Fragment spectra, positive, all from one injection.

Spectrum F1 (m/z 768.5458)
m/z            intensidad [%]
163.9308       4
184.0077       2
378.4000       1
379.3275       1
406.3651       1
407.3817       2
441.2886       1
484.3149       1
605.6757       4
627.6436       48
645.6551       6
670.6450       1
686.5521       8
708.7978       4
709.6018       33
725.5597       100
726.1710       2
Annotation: Composition C41H80NNaO8P+; not identified further. This scan alone may not settle the call. Some main peaks are unassigned, so the spectrum may be mixed. Eluted at 59.0 min.

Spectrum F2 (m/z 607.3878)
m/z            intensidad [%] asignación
383.1408       2
439.2029       24             C26H32O4P+
495.2653       100            C30H40O4P+
551.3278       27             C34H48O4P+ (loss of C4H8)
607.3904       2              C38H56O4P+ (precursor)
Annotation: Likely formula C38H55O4P ([M+H]+, ion C38H56O4P+). Likely class: Organic phosphoric acids and derivatives. Confidence 0.88. Eluted at 59.0 min.
Candidates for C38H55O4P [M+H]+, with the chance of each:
- 16% CC(C)(C)c1ccc(OP(=O)(Oc2ccc(C(C)(C)C)cc2C(C)(C)C)Oc2ccc(C(C)(C)C)cc2C(C)(C)C)cc1 (in silico)
- 4% (2-tert-butylphenyl) bis(2,4-ditert-butylphenyl) phosphate, CC(C)(C)c1ccc(OP(=O)(Oc2ccccc2C(C)(C)C)Oc2ccc(C(C)(C)C)cc2C(C)(C)C)c(C(C)(C)C)c1
- 80% other

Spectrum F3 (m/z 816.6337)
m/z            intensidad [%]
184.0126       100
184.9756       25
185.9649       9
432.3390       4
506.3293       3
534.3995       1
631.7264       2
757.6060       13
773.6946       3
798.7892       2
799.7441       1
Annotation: Ion formula probably C46H89NO8P+. The selected precursor is its M+2 isotope peak. Confidence 0.63. Eluted at 59.0 min.

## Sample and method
Source: Homo sapiens
Instrument: LTQ Orbitrap Velos
Material: Calu-3 2B4 cells
Time: 18 hours
Treatment: icMERS-CoV infection
Method: lipidomics, positive mode
Title: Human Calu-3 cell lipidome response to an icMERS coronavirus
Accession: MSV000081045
